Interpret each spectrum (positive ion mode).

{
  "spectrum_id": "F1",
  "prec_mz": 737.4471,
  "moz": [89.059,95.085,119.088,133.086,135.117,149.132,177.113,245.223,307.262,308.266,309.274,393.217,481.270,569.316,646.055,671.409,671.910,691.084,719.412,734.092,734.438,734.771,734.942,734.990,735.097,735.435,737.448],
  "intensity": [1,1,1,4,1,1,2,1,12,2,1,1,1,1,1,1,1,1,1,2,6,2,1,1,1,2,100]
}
Fragments with one fitting formula: 133.086 C6H13O3+, 95.085 C7H11+. Often a marker: 133.086 (polyethylene glycol unit); isomers are possible. It comes off at 6.5 min.

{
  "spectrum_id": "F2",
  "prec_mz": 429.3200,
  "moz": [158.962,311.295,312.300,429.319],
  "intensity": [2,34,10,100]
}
Tentative formulas, best first: C24H45O6+ (44% of fragment height). It comes off at 7.3 min.

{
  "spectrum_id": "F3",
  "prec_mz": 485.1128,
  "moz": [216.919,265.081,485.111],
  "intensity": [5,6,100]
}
Ion formula probably C23H21F3N2NaO3S+. Another ion of the same compound would help confirm this. It comes off at 7.7 min.

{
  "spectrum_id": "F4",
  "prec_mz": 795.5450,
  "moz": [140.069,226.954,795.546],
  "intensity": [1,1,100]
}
Ion formula probably C39H80NaO14+. Another ion of the same compound would help confirm this. It comes off at 7.6 min.

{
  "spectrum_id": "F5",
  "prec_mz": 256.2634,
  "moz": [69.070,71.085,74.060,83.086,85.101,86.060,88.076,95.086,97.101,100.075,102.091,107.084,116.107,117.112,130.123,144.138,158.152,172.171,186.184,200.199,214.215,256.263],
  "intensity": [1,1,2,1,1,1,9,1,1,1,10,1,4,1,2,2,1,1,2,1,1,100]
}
Likely Palmitamide, CCCCCCCCCCCCCCCC(N)=O or a close isomer (C16H33NO, [M+H]+). It comes off at 7.8 min.
Ranked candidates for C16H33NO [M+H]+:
  Palmitamide, CCCCCCCCCCCCCCCC(N)=O (0.75)
  other (0.25)
Peak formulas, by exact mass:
  m/z 69.070 C5H9+
  m/z 71.085 C5H11+
  m/z 74.060 C3H8NO+
  m/z 83.086 C6H11+
  m/z 85.101 C6H13+
  m/z 86.060 C4H8NO+
  m/z 88.076 C4H10NO+
  m/z 95.086 C7H11+
  m/z 97.101 C7H13+
  m/z 100.075 C5H10NO+
  m/z 102.091 C5H12NO+
  m/z 116.107 C6H14NO+
  m/z 130.123 C7H16NO+
  m/z 144.138 C8H18NO+
  m/z 186.184 C11H24NO+ (C5H10 lost)
  m/z 214.215 C13H28NO+ (C3H6 lost)
  m/z 256.263 C16H34NO+ (precursor)

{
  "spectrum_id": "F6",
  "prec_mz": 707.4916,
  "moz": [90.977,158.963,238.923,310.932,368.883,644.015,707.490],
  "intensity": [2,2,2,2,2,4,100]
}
Ion formula probably C35H72NaO12+. Another ion of the same compound would help confirm this. It comes off at 7.7 min.

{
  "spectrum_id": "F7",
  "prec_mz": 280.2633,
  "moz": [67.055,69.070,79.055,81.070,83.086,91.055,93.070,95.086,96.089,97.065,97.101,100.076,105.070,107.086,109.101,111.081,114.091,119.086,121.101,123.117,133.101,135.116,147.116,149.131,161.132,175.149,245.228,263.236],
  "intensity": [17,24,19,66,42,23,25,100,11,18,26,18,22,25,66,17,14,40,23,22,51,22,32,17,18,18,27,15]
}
Tentatively the lipid FA 18:2 amide (C18H33NO, [M+H]+). It comes off at 7.5 min.
Peak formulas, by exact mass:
  m/z 67.055 C5H7+
  m/z 69.070 C5H9+
  m/z 79.055 C6H7+
  m/z 81.070 C6H9+
  m/z 83.086 C6H11+
  m/z 91.055 C7H7+
  m/z 93.070 C7H9+
  m/z 95.086 C7H11+
  m/z 97.065 C6H9O+
  m/z 97.101 C7H13+
  m/z 100.076 C5H10NO+
  m/z 105.070 C8H9+
  m/z 107.086 C8H11+
  m/z 109.101 C8H13+
  m/z 111.081 C7H11O+
  m/z 114.091 C6H12NO+
  m/z 121.101 C9H13+
  m/z 123.117 C9H15+
  m/z 133.101 C10H13+
  m/z 135.116 C10H15+
  m/z 147.116 C11H15+
  m/z 263.236 C18H31O+ (NH3 lost)

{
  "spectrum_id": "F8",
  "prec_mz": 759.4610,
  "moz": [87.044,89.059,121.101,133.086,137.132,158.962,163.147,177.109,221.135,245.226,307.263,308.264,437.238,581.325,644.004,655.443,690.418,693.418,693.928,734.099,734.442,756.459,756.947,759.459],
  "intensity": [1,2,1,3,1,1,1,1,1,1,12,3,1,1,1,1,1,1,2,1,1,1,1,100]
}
Fragments with one fitting formula: 133.086 C6H13O3+, 89.059 C4H9O2+. Often a marker: 133.086 (polyethylene glycol unit); isomers are possible. It comes off at 6.5 min.

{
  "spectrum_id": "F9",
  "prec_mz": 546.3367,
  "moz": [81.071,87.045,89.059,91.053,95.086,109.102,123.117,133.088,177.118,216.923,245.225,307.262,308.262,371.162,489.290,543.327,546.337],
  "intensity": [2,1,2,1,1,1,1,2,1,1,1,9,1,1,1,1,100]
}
Fragments with one fitting formula: 123.117 C9H15+, 95.086 C7H11+, 89.059 C4H9O2+. Often a marker: 89.059 (polyethylene glycol unit); isomers are possible. It comes off at 6.8 min.

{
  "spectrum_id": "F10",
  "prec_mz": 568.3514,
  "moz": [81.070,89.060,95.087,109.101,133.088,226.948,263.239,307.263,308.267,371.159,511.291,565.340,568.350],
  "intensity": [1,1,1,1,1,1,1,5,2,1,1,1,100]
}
Fragments with one fitting formula: 109.101 C8H13+, 89.060 C4H9O2+, 81.070 C6H9+. Often a marker: 89.060 (polyethylene glycol unit); isomers are possible. It comes off at 6.8 min.

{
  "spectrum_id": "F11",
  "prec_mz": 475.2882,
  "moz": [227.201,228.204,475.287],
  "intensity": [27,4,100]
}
Tentative formulas, best first: C28H43O4S+ (51% of fragment height). It comes off at 6.9 min.

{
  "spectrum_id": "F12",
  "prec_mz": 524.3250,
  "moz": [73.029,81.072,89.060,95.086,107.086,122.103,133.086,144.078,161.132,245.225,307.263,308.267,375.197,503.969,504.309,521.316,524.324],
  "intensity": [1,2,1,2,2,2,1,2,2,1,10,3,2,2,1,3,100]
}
Fragments with one fitting formula: 161.132 C12H17+, 133.086 C6H13O3+, 89.060 C4H9O2+, 73.029 C3H5O2+. It comes off at 6.8 min.

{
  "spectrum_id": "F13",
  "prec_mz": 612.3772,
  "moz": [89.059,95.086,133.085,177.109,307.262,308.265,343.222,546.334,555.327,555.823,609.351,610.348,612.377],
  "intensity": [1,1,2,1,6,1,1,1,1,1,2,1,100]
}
Fragments with one fitting formula: 95.086 C7H11+, 89.059 C4H9O2+. Often a marker: 89.059 (polyethylene glycol unit); isomers are possible. It comes off at 6.8 min.

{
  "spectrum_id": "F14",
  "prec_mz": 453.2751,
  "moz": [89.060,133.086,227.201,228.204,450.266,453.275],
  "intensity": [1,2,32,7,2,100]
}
[M+H]+ of C27H36N2O4; best candidate, uncertain: Repaglinide, CCOc1cc(CC(=O)NC(CC(C)C)c2ccccc2N2CCCCC2)ccc1C(=O)O. A better scan would help confirm this. It comes off at 6.9 min.
Ranked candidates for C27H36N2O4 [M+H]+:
  Repaglinide, CCOc1cc(CC(=O)NC(CC(C)C)c2ccccc2N2CCCCC2)ccc1C(=O)O (0.56)
  other (0.44)
Peak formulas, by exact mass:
  m/z 227.201 C14H27O2+
  m/z 453.275 C27H37N2O4+ (precursor)

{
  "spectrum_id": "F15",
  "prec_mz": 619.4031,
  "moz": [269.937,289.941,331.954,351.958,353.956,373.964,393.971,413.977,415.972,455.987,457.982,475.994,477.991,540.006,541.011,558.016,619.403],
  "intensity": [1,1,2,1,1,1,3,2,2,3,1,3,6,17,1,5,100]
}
Ion formula probably C30H60NaO11+. It comes off at 7.0 min.

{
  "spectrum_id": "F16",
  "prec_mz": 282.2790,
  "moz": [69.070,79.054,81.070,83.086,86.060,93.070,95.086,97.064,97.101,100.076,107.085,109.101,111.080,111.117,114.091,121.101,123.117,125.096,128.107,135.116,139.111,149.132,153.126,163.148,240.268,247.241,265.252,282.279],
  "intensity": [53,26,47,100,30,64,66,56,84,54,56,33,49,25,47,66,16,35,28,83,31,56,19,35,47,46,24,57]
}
Tentatively the lipid FA 18:1 amide (C18H35NO, [M+H]+). It comes off at 7.9 min.
Peak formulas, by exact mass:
  m/z 69.070 C5H9+
  m/z 79.054 C6H7+
  m/z 81.070 C6H9+
  m/z 83.086 C6H11+
  m/z 86.060 C4H8NO+
  m/z 93.070 C7H9+
  m/z 95.086 C7H11+
  m/z 97.064 C6H9O+
  m/z 97.101 C7H13+
  m/z 100.076 C5H10NO+
  m/z 107.085 C8H11+
  m/z 109.101 C8H13+
  m/z 111.080 C7H11O+
  m/z 111.117 C8H15+
  m/z 114.091 C6H12NO+
  m/z 121.101 C9H13+
  m/z 123.117 C9H15+
  m/z 125.096 C8H13O+
  m/z 128.107 C7H14NO+
  m/z 135.116 C10H15+
  m/z 139.111 C9H15O+
  m/z 149.132 C11H17+
  m/z 153.126 C10H17O+
  m/z 240.268 C16H34N+ (C2H2O lost)
  m/z 247.241 C18H31+ (H2O + NH3 lost)
  m/z 265.252 C18H33O+ (NH3 lost)
  m/z 282.279 C18H36NO+ (precursor)

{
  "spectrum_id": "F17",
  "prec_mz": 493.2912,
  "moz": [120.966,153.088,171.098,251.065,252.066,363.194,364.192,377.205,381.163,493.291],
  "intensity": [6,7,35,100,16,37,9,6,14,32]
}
Ion C22H47NaO8P+, likely [M+Na]+ of C22H47O8P; structure open. It comes off at 7.1 min.
Peak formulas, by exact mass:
  m/z 153.088 C7H14NaO2+
  m/z 171.098 C7H16NaO3+
  m/z 251.065 C7H17NaO6P+
  m/z 377.205 C16H35NaO6P+
  m/z 381.163 C14H31NaO8P+
  m/z 493.291 C22H47NaO8P+ (precursor)

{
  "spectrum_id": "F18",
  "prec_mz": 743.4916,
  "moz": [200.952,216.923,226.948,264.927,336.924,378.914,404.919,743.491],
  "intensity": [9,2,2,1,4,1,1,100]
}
Composition C38H72NaO12+; not identified further. Another ion of the same compound would help confirm this. It comes off at 8.1 min.

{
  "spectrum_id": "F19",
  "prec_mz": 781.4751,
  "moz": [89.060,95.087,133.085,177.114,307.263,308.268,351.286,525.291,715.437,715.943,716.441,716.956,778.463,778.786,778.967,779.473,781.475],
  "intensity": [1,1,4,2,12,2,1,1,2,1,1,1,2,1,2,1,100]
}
Ion formula probably C42H69O13+. A better scan would help confirm this. It comes off at 6.6 min.
Ranked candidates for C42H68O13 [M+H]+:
  Saikosaponin A, CC1OC(OC2CCC3(C)C(CCC4(C)C3C=CC35OCC6(CCC(C)(C)CC63)C(O)CC45C)C2(C)CO)C(O)C(OC2OC(CO)C(O)C(O)C2O)C1O (0.30)
  other (0.70)
Peak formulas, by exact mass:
  m/z 89.060 C4H9O2+
  m/z 133.085 C6H13O3+
  m/z 307.263 C20H35O2+
  m/z 525.291 C24H45O12+

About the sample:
Source given for the study: Marine Sediment
MS platform: impact
Sample metadata: method: C18 RP-UHPLC, positive mode, Bruker maXis Impact; material: marine reef sediment; extract: 50% methanol
Study: SEED Sediment Samples Dec 2018
Tags: Marine Sediment, Reef, Soil
MassIVE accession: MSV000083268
